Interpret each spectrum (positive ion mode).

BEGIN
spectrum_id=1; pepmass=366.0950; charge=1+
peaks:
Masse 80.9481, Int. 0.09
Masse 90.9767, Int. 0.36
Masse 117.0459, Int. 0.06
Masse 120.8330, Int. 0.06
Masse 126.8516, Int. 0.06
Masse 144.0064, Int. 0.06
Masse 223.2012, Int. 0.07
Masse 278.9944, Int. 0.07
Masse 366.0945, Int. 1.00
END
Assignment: Best ion formula, uncertain: C18H17NNaO6+. Another ion of the same compound would help confirm this. Observed at 3.5 min.

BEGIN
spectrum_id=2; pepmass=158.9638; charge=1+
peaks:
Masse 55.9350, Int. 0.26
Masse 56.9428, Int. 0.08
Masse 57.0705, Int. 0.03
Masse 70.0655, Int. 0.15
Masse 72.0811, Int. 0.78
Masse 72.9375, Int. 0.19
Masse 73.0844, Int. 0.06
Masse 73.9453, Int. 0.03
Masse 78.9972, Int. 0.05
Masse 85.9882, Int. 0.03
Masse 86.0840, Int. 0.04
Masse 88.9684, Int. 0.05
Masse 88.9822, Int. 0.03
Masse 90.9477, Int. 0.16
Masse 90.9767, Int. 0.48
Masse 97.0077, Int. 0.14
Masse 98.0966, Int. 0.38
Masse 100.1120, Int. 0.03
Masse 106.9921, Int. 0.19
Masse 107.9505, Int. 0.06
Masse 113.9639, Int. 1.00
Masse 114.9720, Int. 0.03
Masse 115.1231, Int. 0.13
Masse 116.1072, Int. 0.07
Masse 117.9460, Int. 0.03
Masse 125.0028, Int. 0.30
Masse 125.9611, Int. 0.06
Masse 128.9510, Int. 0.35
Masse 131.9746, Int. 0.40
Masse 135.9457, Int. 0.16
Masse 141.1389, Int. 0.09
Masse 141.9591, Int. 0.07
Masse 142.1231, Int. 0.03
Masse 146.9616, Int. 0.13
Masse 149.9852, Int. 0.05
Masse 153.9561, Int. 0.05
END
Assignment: Reads as inorganic or metal-containing ion. This scan alone may not settle the call. Observed at 3.5 min.

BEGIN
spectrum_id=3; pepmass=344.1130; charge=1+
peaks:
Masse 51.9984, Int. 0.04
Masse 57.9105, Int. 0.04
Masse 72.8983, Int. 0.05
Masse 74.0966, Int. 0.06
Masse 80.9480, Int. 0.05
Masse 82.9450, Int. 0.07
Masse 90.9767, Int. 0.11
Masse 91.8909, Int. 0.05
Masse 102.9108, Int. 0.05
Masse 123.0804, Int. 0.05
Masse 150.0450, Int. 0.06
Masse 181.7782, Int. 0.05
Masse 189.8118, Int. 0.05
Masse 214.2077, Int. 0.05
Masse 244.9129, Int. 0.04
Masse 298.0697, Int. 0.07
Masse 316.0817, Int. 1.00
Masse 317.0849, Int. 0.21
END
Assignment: Likely formula C18H17NO6 ([M+H]+, ion C18H18NO6+). This scan alone may not settle the call. Observed at 3.5 min.
Peaks:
  123.0804: C8H11O+
  316.0817: C16H14NO6+ loss of C2H4

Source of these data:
Acquired on: Q Exactive
Run type: pooled QC
Project: U19 T1000 Serum Untargeted Metabolomics
Keywords: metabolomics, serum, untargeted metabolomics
